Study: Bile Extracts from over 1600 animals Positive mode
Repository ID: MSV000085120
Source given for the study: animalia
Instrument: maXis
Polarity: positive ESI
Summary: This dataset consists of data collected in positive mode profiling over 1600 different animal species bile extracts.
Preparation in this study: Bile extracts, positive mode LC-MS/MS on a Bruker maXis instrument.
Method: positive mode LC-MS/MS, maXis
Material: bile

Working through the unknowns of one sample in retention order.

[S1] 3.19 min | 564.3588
133.0844;1.000 C6H13O3+ (piece *CCOCCOCCO)
134.0909;0.061
177.0816;0.063
177.1096;0.461 C8H17O4+ (piece *CCOCCOCCOCCO)
178.1193;0.077
221.1398;0.195
283.1696;0.066 C19H23O2+
353.2117;0.051
503.3124;0.063
547.2949;0.040
547.3376;0.102
Assignment: Likely dodecaethylene glycol, OCCOCCOCCOCCOCCOCCOCCOCCOCCOCCOCCOCCO (C24H50O13, [M+NH4]+).
Possible structures for C24H50O13 [M+NH4]+ (probability): 0.78 dodecaethylene glycol, OCCOCCOCCOCCOCCOCCOCCOCCOCCOCCOCCOCCO | 0.22 other

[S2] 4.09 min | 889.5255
199.1786;0.109 C11H23N2O+
227.1735;0.445
263.1403;0.093
302.1505;1.000
303.1466;0.172
312.2249;0.101
326.2433;0.551
327.2397;0.127
362.2095;0.122
376.2207;0.118
390.2395;0.109
397.3116;0.136
425.3092;0.284
465.2059;0.305
475.2890;0.108
489.3087;0.194
560.3772;0.101
588.3781;0.191
Assignment: Tentatively CC(C)CC(N)C(=O)NC(CC(C)C)C(=O)NC(C(=O)NC(C(=O)NC(Cc1ccc(O)cc1)C(=O)N1CCCC1C(=O)NC(Cc1c[nH]c2ccccc12)C(=O)O)C(C)C)C(C)C or a related isomer (C47H68N8O9, [M+H]+).
Possible structures for C47H68N8O9 [M+H]+ (probability): 0.67 CC(C)CC(N)C(=O)NC(CC(C)C)C(=O)NC(C(=O)NC(C(=O)NC(Cc1ccc(O)cc1)C(=O)N1CCCC1C(=O)NC(Cc1c[nH]c2ccccc12)C(=O)O)C(C)C)C(C)C | 0.33 other

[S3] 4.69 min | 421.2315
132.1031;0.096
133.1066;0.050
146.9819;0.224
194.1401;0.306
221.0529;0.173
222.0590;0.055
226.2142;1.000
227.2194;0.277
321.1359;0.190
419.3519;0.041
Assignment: Ion formula C18H39NaO7P+; adduct and structure open. A better scan would help confirm this. Much of the strong signal is not assigned to this ion.

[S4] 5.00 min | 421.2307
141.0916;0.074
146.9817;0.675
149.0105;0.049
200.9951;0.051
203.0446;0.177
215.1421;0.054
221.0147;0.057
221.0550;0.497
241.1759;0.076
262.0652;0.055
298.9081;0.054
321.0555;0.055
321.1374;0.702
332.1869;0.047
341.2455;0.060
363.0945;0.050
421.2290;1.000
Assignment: Ion formula C18H39NaO7P+; adduct and structure open.

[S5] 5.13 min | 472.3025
124.9975;0.023
171.1376;0.200 C10H19O2+
172.1466;0.028
177.0087;0.019
266.1201;0.020
275.1947;0.020 C16H28NaO2+
278.1818;0.020
299.0322;0.019
397.2160;0.039
397.2684;0.068 C24H38NaO3+ (C2H5NO2 lost)
398.2845;0.035
454.2705;0.096
455.2972;0.034
469.3431;0.083
470.2729;0.026
470.3459;0.054
472.3059;1.000 precursor
Assignment: [M+Na]+ of C26H43NO5; probably Glycoursodeoxycholic acid, CC(CCC(=O)NCC(=O)O)C1CCC2C3C(O)CC4CC(O)CCC4(C)C3CCC12C or a near isomer. Class: Steroids and steroid derivatives. A better scan would help confirm this.
Possible structures for C26H43NO5 [M+Na]+ (probability): 0.08 Glycohyodeoxycholic acid, CC(CCC(=O)NCC(=O)O)C1CCC2C3CC(O)C4CC(O)CCC4(C)C3CCC12C | 0.05 Glycoursodeoxycholic acid, CC(CCC(=O)NCC(=O)O)C1CCC2C3C(O)CC4CC(O)CCC4(C)C3CCC12C | 0.03 glycodeoxycholic acid, CC(CCC(=O)NCC(=O)O)C1CCC2C3CCC4CC(O)CCC4(C)C3CC(O)C12C | 0.84 other

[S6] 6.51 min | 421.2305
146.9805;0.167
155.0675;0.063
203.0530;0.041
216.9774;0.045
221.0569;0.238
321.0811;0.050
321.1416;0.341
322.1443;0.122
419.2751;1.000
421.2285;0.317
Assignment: Ion formula C18H39NaO7P+; adduct and structure open.

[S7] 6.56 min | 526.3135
104.1073;0.114 C5H14NO+
155.0076;0.093
173.0175;0.101
184.0724;1.000 C5H15NO4P+
185.0766;0.098
341.3007;0.806 C21H41O3+
342.3018;0.170
354.2898;0.114
524.3787;0.058
Assignment: A weak lead: LPS 18:0, C24H48NO9P, [M+H]+.

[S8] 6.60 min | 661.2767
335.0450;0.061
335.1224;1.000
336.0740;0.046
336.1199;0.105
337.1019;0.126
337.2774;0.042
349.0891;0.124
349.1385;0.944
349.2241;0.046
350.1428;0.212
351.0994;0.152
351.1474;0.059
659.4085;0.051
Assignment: No formula scored well. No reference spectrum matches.

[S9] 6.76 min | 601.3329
98.9811;0.064
123.1121;0.051
155.0094;0.292 C3H8O5P+
173.0135;0.048
261.0323;0.040
301.1517;0.048 C15H26O4P+
329.2557;0.047
337.0680;0.040
341.3052;1.000 C21H41O3+
342.2294;0.051
342.3064;0.257
467.1845;0.051
Assignment: Probably LPI 18:0, C27H53O12P, as [M+H]+.

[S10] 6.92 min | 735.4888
184.0727;0.384
185.0784;0.030
255.2299;0.025 C16H31O2+
321.1376;0.018
421.2298;0.122
422.2290;0.030 C19H37NO7P+
735.4858;1.000 precursor
Assignment: Ion formula probably C37H72N2O10P+. Another ion of the same compound would help confirm this.

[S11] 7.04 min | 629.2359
105.0333;0.030 C7H5O+
134.9941;0.023
163.0697;0.062
189.0142;0.035 C8H6NaO4+
261.1071;0.544 C13H18NaO4+
262.1086;0.097
287.0862;0.035
301.1504;0.059 C11H25O9+
335.1057;0.028
386.1755;0.024
409.1233;0.484
410.1294;0.135
507.1989;0.263
508.2002;0.044
629.2369;1.000 precursor
Assignment: Ion formula probably C34H38NaO10+. A better scan would help confirm this.

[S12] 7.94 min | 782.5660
95.0861;0.049 C7H11+
109.0899;0.065
134.9984;0.065
146.9804;0.488
184.0718;1.000 C5H15NO4P+
185.0643;0.055
210.8801;0.048
421.2155;0.092
441.1677;0.050
577.5366;0.116 C41H69O+
599.4535;0.053
599.4968;0.211
600.4714;0.101
721.4440;0.055
723.5363;0.060 C42H76O7P+ (C2H5NO lost)
724.5179;0.068 C41H75NO7P+ (C3H6O lost)
779.4744;0.053
782.5565;0.169 precursor
Assignment: Probably PC 36:4, C44H80NO8P, as [M+H]+.

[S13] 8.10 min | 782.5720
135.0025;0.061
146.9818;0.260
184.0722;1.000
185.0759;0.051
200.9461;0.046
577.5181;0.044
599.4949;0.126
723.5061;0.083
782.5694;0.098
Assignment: Ion formula probably C42H82NNaO8P+. A better scan would help confirm this.

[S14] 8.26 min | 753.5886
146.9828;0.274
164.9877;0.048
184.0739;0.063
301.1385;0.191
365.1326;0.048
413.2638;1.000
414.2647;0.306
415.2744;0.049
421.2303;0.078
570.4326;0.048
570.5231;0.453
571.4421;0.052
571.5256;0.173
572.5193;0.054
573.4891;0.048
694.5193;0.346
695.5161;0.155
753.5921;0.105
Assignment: Ion formula probably C41H83N2NaO6P+.

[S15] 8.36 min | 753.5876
135.0050;0.043
146.9822;0.464
184.0742;0.321
216.9250;0.042
226.9496;0.049
413.2572;0.064
530.5278;0.056
570.4158;0.055 C30H62NNaO5P+
570.5212;1.000
571.5281;0.382
572.5209;0.098
573.4852;0.046
694.5095;0.725 C38H74NNaO6P+ (C3H9N lost)
695.5161;0.300
696.5114;0.059
696.5364;0.061
697.4843;0.054
753.5923;0.173 precursor
Assignment: Ion formula probably C41H83N2NaO6P+. A better scan would help confirm this.
